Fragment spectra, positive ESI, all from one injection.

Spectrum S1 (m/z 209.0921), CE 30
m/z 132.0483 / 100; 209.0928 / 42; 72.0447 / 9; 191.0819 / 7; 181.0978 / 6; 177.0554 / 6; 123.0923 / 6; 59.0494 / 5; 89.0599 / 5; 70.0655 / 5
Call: Tentative composition C10H13N2O3+.

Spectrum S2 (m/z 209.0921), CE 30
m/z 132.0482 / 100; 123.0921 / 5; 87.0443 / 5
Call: Tentative composition C10H13N2O3+. This scan alone may not settle the call. Much of the strong signal is not assigned to this ion.

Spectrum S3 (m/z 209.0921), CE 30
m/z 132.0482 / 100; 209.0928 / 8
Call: Tentative composition C10H13N2O3+. This scan alone may not settle the call. Much of the strong signal is not assigned to this ion.

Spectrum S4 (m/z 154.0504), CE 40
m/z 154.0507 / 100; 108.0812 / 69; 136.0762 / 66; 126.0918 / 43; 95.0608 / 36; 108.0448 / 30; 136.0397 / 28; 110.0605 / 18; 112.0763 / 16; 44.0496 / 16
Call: Likely formula C7H7NO3 ([M+H]+, ion C7H8NO3+).

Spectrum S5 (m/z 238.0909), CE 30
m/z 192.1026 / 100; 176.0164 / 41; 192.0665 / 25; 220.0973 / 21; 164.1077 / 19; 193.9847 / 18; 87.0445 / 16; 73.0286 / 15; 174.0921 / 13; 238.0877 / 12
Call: Fragments with one fitting formula: 164.1077 C10H14NO+, 87.0445 C4H7O2+, 73.0286 C3H5O2+.

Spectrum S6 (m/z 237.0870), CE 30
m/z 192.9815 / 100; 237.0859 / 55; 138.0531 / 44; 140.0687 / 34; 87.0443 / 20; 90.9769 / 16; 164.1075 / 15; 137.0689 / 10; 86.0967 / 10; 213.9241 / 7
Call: Tentative composition C11H13N2O4+. This scan alone may not settle the call.

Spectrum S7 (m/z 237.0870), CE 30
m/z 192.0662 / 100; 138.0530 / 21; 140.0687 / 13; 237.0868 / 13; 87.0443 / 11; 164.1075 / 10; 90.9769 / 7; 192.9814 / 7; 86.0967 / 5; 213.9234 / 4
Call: Tentative composition C11H13N2O4+. This scan alone may not settle the call.
Peaks: 87.0443 = C4H7O2+; 192.0662 = C10H10NO3+ (CH3NO lost); 237.0868 = C11H13N2O4+ (precursor)

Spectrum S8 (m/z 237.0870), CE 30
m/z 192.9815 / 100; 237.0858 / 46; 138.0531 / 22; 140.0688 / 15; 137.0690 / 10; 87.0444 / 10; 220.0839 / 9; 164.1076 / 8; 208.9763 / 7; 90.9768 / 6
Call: Tentative composition C11H13N2O4+. This scan alone may not settle the call.

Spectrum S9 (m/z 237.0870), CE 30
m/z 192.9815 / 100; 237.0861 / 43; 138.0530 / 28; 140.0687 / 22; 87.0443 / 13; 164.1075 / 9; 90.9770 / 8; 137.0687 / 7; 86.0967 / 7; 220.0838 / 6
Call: Tentative composition C11H13N2O4+. This scan alone may not settle the call.

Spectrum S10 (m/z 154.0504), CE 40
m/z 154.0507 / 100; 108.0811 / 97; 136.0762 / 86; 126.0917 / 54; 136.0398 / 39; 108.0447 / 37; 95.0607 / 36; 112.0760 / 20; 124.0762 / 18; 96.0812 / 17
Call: Likely formula C7H7NO3 ([M+H]+, ion C7H8NO3+).

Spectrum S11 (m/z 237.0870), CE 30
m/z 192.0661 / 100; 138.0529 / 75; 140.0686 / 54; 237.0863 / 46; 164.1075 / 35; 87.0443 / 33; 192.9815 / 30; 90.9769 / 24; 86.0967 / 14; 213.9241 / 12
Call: Tentative composition C11H13N2O4+. This scan alone may not settle the call.

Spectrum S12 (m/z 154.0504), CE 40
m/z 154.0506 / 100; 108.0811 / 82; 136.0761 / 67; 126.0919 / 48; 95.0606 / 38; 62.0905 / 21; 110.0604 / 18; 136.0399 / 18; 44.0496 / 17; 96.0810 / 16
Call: Likely formula C7H7NO3 ([M+H]+, ion C7H8NO3+).

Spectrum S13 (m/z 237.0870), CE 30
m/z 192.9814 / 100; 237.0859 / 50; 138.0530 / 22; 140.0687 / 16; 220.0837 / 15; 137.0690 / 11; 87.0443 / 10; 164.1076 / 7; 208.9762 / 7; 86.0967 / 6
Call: Tentative composition C11H13N2O4+. This scan alone may not settle the call.

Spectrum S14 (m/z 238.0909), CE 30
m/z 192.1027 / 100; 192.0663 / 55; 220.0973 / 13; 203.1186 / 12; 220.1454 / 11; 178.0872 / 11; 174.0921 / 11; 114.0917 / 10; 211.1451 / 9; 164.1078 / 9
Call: Tentative composition C11H13N2O4+. The selected precursor is its M+1 isotope peak.

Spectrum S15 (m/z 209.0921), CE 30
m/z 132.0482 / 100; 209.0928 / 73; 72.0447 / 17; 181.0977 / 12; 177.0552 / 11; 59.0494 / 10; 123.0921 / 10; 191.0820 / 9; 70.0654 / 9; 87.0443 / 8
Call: Likely formula C10H12N2O3 ([M+H]+, ion C10H13N2O3+).

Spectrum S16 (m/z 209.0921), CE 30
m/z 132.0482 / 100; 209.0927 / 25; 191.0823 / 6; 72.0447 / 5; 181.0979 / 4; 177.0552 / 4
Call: Tentative composition C10H13N2O3+.

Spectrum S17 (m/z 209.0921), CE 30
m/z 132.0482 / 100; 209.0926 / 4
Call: Tentative composition C10H13N2O3+. This scan alone may not settle the call. Much of the strong signal is not assigned to this ion.

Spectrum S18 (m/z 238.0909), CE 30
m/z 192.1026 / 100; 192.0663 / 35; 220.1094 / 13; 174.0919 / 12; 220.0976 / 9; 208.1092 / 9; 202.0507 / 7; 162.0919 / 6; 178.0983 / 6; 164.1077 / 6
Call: Tentative composition C11H13N2O4+. The selected precursor is its M+1 isotope peak.

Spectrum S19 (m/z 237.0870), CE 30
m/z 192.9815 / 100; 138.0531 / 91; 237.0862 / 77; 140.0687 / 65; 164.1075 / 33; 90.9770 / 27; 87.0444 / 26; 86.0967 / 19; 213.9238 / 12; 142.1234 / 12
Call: Tentative composition C9H14N2NaO4+.
Peaks: 86.0967 = C5H12N+; 87.0444 = C4H7O2+; 138.0531 = C5H9NNaO2+ (C4H5NO2 lost); 140.0687 = C5H11NNaO2+ (C4H3NO2 lost); 237.0862 = C9H14N2NaO4+ (precursor)

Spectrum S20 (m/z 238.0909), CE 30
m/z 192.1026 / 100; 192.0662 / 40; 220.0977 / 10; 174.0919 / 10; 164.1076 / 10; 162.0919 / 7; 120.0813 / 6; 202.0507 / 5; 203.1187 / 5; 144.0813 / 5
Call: Tentative composition C11H13N2O4+. The selected precursor is its M+1 isotope peak.

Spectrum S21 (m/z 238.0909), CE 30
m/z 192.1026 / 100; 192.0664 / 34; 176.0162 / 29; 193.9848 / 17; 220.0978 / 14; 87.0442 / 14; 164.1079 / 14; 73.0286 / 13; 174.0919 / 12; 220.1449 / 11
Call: Tentative composition C11H13N2O4+. The selected precursor is its M+1 isotope peak.

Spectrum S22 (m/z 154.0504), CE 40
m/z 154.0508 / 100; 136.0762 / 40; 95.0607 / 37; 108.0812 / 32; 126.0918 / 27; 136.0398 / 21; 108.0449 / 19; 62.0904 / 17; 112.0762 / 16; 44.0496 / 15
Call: Likely formula C7H7NO3 ([M+H]+, ion C7H8NO3+).

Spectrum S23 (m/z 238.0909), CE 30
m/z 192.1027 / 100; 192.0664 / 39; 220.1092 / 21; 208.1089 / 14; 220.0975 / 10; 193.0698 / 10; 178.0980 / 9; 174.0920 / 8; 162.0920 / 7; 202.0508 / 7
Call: Tentative composition C11H13N2O4+. The selected precursor is its M+1 isotope peak.

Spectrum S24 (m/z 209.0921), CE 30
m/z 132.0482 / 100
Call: Tentative composition C10H13N2O3+. This scan alone may not settle the call. Much of the strong signal is not assigned to this ion.

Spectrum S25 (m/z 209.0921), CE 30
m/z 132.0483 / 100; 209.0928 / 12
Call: Tentative composition C10H13N2O3+. This scan alone may not settle the call. Much of the strong signal is not assigned to this ion.

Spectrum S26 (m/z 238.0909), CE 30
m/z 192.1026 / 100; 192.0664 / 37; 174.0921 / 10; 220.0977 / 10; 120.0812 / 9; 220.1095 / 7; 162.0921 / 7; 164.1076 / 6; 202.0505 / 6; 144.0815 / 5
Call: Tentative composition C11H13N2O4+. The selected precursor is its M+1 isotope peak.

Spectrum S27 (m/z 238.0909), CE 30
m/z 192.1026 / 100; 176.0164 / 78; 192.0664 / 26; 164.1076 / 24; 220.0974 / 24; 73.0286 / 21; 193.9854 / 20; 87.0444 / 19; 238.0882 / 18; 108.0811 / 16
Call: Fragments with one fitting formula: 164.1076 C10H14NO+, 108.0811 C7H10N+, 87.0444 C4H7O2+, 73.0286 C3H5O2+.

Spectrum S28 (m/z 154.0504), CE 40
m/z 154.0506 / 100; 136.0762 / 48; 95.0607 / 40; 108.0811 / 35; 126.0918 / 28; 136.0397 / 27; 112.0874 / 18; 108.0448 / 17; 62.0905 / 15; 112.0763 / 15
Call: Likely formula C7H7NO3 ([M+H]+, ion C7H8NO3+).

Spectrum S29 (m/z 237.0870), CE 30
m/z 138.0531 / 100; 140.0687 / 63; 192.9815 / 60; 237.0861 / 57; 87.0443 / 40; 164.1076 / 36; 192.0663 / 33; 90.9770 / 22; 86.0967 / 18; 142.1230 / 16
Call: Tentative composition C11H13N2O4+. This scan alone may not settle the call.

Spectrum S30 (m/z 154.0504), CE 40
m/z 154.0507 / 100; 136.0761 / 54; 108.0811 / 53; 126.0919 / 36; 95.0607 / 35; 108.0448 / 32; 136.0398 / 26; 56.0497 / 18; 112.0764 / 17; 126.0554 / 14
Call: Likely formula C7H7NO3 ([M+H]+, ion C7H8NO3+).

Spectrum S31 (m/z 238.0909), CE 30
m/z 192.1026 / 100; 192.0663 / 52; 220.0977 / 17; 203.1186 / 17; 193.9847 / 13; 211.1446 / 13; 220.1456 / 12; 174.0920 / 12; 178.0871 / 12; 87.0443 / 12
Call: Tentative composition C11H13N2O4+. The selected precursor is its M+1 isotope peak.

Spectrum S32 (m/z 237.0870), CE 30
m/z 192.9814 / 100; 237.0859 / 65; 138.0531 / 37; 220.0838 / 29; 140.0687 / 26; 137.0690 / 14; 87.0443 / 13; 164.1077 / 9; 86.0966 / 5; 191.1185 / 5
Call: Fragments with one fitting formula: 87.0443 C4H7O2+.

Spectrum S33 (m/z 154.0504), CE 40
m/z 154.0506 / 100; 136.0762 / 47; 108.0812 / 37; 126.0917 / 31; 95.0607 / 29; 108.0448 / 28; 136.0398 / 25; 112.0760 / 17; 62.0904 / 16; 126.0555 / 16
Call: Likely formula C7H7NO3 ([M+H]+, ion C7H8NO3+).

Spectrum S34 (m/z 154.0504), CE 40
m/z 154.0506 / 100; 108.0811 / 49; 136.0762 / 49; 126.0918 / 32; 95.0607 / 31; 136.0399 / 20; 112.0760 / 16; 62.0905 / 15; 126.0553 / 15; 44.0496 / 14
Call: Likely formula C7H7NO3 ([M+H]+, ion C7H8NO3+).

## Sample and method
Acquired on: Thermo Orbitrap Exploris 480
Preparation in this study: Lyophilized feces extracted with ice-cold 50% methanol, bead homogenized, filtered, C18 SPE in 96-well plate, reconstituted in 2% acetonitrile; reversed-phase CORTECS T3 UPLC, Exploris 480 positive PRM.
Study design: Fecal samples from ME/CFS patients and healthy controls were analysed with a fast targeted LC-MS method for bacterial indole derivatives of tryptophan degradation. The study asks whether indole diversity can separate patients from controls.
Clinical group: ME/CFS patient
Material: feces
Extract: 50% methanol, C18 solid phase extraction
Run details: chromatography: Reversed phase; CORTECS UPLC T3 (50 x 2.1mm, 1.6um)
Project: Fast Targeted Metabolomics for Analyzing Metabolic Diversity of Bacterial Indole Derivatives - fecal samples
